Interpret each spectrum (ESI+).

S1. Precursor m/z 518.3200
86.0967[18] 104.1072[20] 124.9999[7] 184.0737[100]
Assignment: Ion formula probably C24H50NNaO7P+. Another ion of the same compound would help confirm this. Confidence 0.84. RT = 5.5 min.
Fragment ions: 86.0967 = C5H12N+; 104.1072 = C5H14NO+

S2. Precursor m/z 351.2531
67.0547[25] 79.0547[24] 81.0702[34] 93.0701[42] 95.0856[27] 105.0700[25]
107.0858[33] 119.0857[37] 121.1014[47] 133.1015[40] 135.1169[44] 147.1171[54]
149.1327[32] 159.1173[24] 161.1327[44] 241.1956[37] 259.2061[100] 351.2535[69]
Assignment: Ion C21H35O4+, likely [M+H]+ of C21H34O4; structure open. Confidence 0.93. RT = 5.5 min.
Fragment ions: 67.0547 = C5H7+; 79.0547 = C6H7+; 81.0702 = C6H9+; 93.0701 = C7H9+; 95.0856 = C7H11+; 105.0700 = C8H9+; 107.0858 = C8H11+; 119.0857 = C9H11+; 121.1014 = C9H13+; 133.1015 = C10H13+; 135.1169 = C10H15+; 147.1171 = C11H15+; 149.1327 = C11H17+; 159.1173 = C12H15+; 161.1327 = C12H17+; 241.1956 = C18H25+; 259.2061 = C18H27O+; 351.2535 = C21H35O4+ precursor

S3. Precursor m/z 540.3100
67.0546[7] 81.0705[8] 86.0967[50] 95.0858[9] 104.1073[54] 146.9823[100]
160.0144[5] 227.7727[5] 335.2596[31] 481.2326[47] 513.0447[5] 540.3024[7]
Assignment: A weak lead: LPC 18:3, C26H48NO7P, [M+Na]+. Confidence 0.64. RT = 5.6 min.
Fragment ions: 67.0546 = C5H7+; 81.0705 = C6H9+; 86.0967 = C5H12N+; 95.0858 = C7H11+; 104.1073 = C5H14NO+; 146.9823 = C2H5NaO4P+; 160.0144 = C3H8NNaO3P+; 335.2596 = C21H35O3+; 481.2326 = C23H39NaO7P+; 540.3024 = C26H48NNaO7P+ precursor

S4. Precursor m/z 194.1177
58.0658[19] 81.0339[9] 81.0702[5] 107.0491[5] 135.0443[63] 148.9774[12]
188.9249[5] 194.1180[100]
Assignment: Tentatively (4-carboxyphenyl)methyl-trimethylazanium, C[N+](C)(C)Cc1ccc(C(=O)O)cc1 (C11H16NO2, [M]+). Confidence 0.54. RT = 5.6 min.
Fragment ions: 58.0658 = C3H8N+; 81.0339 = C5H5O+; 81.0702 = C6H9+; 107.0491 = C7H7O+; 135.0443 = C8H7O2+; 194.1180 = C11H16NO2+ precursor
Chance of each structure for C11H16NO2 [M]+: (4-carboxyphenyl)methyl-trimethylazanium, C[N+](C)(C)Cc1ccc(C(=O)O)cc1: 0.54; (3-carboxyphenyl)methyl-trimethylazanium, C[N+](C)(C)Cc1cccc(C(=O)O)c1: 0.06; something else: 0.40

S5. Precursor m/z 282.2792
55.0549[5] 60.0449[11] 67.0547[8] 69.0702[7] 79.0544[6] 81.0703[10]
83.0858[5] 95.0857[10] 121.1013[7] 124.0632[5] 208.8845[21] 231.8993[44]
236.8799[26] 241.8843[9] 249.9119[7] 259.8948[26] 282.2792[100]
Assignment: The ion is C18H36NO+. RT = 5.7 min

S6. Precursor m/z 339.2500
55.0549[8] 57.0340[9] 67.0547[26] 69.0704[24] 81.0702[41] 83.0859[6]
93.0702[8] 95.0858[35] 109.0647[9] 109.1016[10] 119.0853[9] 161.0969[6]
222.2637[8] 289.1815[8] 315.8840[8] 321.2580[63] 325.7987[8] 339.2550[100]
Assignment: Small ions: 119.0853 C9H11+, 109.1016 C8H13+, 95.0858 C7H11+, 93.0702 C7H9+, 83.0859 C6H11+, 81.0702 C6H9+, 69.0704 C5H9+, 67.0547 C5H7+, 57.0340 C3H5O+, 55.0549 C4H7+. No confident formula. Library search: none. RT = 5.8 min

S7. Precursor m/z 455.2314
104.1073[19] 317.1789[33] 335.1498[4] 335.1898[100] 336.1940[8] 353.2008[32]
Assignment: Small ions: 104.1073 C5H14NO+. Ranked ion formulas (unconfirmed): C22H36N2O6P+ (100% of fragment height). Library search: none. RT = 5.8 min

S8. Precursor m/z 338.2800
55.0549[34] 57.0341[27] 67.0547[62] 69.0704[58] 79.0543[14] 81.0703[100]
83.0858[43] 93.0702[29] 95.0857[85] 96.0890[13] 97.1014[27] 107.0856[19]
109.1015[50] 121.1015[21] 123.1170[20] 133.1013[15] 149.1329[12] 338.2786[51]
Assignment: Small ions: 149.1329 C11H17+, 133.1013 C10H13+, 123.1170 C9H15+, 121.1015 C9H13+, 109.1015 C8H13+, 107.0856 C8H11+, 97.1014 C7H13+, 95.0857 C7H11+, 93.0702 C7H9+, 83.0858 C6H11+, 81.0703 C6H9+, 79.0543 C6H7+, 69.0704 C5H9+, 67.0547 C5H7+, 57.0341 C3H5O+, 55.0549 C4H7+. No confident formula. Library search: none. RT = 5.8 min

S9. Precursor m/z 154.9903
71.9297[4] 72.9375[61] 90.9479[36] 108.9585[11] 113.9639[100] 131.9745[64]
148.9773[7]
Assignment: Likely inorganic or metal-containing ion. Confidence 0.80. RT = 5.8 min

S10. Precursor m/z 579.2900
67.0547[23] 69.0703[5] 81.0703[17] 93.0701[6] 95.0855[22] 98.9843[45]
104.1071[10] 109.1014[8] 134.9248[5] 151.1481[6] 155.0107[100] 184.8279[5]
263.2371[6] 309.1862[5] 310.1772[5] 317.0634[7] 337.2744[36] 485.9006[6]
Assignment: Ion formula probably C27H48O11P+. Class: Glycerophospholipids. Confidence 0.81. RT = 5.8 min.
Fragment ions: 67.0547 = C5H7+; 69.0703 = C5H9+; 81.0703 = C6H9+; 93.0701 = C7H9+; 95.0855 = C7H11+; 98.9843 = H4O4P+; 109.1014 = C8H13+; 151.1481 = C11H19+; 155.0107 = C3H8O5P+; 263.2371 = C18H31O+; 309.1862 = C21H25O2+; 317.0634 = C9H18O10P+; 337.2744 = C21H37O3+

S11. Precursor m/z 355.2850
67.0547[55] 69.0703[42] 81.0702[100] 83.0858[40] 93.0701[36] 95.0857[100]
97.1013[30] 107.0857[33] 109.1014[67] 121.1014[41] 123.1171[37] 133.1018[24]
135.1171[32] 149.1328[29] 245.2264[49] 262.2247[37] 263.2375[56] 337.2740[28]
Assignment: Ion C21H39O4+, likely [M+H]+ of C21H38O4; structure open. Confidence 0.95. RT = 5.9 min.
Fragment ions: 67.0547 = C5H7+; 69.0703 = C5H9+; 81.0702 = C6H9+; 83.0858 = C6H11+; 93.0701 = C7H9+; 95.0857 = C7H11+; 97.1013 = C7H13+; 107.0857 = C8H11+; 109.1014 = C8H13+; 121.1014 = C9H13+; 123.1171 = C9H15+; 133.1018 = C10H13+; 135.1171 = C10H15+; 149.1328 = C11H17+; 245.2264 = C18H29+; 263.2375 = C18H31O+; 337.2740 = C21H37O3+

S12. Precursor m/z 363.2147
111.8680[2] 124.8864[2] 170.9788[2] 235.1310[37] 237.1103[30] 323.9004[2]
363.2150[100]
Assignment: Ion formula probably C19H32NaO5+. Confidence 0.66. RT = 5.9 min.
Fragment ions: 235.1310 = C12H20NaO3+; 237.1103 = C11H18NaO4+; 363.2150 = C19H32NaO5+ precursor

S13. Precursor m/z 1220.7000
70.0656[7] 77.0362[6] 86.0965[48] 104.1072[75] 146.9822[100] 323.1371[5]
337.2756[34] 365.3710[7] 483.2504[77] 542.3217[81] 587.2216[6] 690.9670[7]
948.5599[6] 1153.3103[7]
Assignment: Small ions: 104.1072 C5H14NO+, 86.0965 C5H12N+, 70.0656 C4H8N+. No confident formula. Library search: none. RT = 5.9 min

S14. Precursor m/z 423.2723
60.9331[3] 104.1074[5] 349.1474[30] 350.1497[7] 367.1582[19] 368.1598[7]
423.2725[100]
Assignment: The ion is C22H40NaO6+. Another ion of the same compound would help confirm this. RT = 5.9 min

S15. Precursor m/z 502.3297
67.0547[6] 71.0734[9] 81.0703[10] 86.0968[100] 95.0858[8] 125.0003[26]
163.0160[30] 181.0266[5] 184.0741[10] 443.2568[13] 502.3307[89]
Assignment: Ion C26H49NO6P+, likely [M+H]+ of C26H48NO6P; structure open. Confidence 0.73. RT = 6.0 min.
Fragment ions: 67.0547 = C5H7+; 81.0703 = C6H9+; 86.0968 = C5H12N+; 95.0858 = C7H11+; 125.0003 = C2H6O4P+; 163.0160 = C5H8O4P+; 181.0266 = C5H10O5P+; 184.0741 = C5H15NO4P+; 443.2568 = C23H40O6P+; 502.3307 = C26H49NO6P+ precursor

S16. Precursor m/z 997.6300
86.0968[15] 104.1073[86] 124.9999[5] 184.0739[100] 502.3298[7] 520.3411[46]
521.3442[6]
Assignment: Small ions: 104.1073 C5H14NO+, 86.0968 C5H12N+. No confident formula. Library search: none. RT = 6.0 min

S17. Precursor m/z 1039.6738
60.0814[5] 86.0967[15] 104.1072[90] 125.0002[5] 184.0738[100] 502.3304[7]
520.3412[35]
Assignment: Ion formula probably C52H101N2O14P2+. Confidence 0.84. RT = 6.0 min.
Fragment ions: 60.0814 = C3H10N+; 86.0967 = C5H12N+; 104.1072 = C5H14NO+; 125.0002 = C2H6O4P+; 184.0738 = C5H15NO4P+

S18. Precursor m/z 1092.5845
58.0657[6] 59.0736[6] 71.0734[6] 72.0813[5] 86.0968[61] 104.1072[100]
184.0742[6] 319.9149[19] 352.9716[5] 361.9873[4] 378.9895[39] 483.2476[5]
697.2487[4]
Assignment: Small ions: 104.1072 C5H14NO+, 86.0968 C5H12N+, 72.0813 C4H10N+, 58.0657 C3H8N+. No confident formula. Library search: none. RT = 6.0 min

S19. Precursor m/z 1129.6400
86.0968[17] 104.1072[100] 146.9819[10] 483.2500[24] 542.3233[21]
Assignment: Small ions: 104.1072 C5H14NO+, 86.0968 C5H12N+. No confident formula. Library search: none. RT = 6.0 min

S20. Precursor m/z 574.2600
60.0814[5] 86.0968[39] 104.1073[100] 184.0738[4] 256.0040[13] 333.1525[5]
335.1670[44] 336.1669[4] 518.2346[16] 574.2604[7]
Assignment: Small ions: 104.1073 C5H14NO+, 86.0968 C5H12N+, 60.0814 C3H10N+. No confident formula. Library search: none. RT = 6.0 min

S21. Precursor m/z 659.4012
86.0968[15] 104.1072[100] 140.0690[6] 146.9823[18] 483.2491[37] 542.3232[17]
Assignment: Small ions: 104.1072 C5H14NO+, 86.0968 C5H12N+. No confident formula. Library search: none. RT = 6.0 min

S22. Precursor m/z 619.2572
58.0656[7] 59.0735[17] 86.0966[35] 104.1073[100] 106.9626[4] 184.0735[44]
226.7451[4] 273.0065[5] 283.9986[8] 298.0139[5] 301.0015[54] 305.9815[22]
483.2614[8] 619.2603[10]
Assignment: Small ions: 104.1073 C5H14NO+, 86.0966 C5H12N+, 58.0656 C3H8N+. No confident formula. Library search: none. RT = 6.0 min

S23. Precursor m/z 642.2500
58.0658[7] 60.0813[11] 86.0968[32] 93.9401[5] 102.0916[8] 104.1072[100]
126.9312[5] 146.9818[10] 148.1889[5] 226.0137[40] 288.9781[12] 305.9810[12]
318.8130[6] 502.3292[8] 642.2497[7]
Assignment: Small ions: 104.1072 C5H14NO+, 86.0968 C5H12N+, 60.0813 C3H10N+, 58.0658 C3H8N+. No confident formula. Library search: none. RT = 6.1 min

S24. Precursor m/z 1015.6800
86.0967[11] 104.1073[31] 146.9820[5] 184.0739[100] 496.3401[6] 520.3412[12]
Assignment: A weak lead: LPC 17:1 or its isomer PC O-17:1, C25H50NO7P, [2M+H]+. Another ion of the same compound would help confirm this. Confidence 0.53. RT = 6.1 min.
Fragment ions: 86.0967 = C5H12N+; 104.1073 = C5H14NO+; 184.0739 = C5H15NO4P+; 496.3401 = C24H51NO7P+

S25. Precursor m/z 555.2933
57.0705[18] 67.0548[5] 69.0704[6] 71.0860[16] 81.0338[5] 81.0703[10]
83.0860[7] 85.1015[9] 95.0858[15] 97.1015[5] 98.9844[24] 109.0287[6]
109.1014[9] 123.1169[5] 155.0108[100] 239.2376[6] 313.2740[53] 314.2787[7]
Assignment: Likely the lipid LPI 16:0 (C25H49O12P, [M+H-H2O]+). Confidence 0.83. RT = 6.1 min.
Fragment ions: 57.0705 = C4H9+; 67.0548 = C5H7+; 69.0704 = C5H9+; 71.0860 = C5H11+; 81.0338 = C5H5O+; 81.0703 = C6H9+; 83.0860 = C6H11+; 85.1015 = C6H13+; 95.0858 = C7H11+; 97.1015 = C7H13+; 98.9844 = H4O4P+; 109.0287 = C6H5O2+; 109.1014 = C8H13+; 123.1169 = C9H15+; 155.0108 = C3H8O5P+; 239.2376 = C16H31O+; 313.2740 = C19H37O3+

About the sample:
Source: Mus musculus
Instrument: Q Exactive
Preparation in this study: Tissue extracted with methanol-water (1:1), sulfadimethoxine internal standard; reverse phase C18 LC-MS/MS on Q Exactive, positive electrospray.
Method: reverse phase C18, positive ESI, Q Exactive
Material: stomach
Extract: methanol-water (1:1)
Project: ABX 3D Mouse Plates 1-16
MassIVE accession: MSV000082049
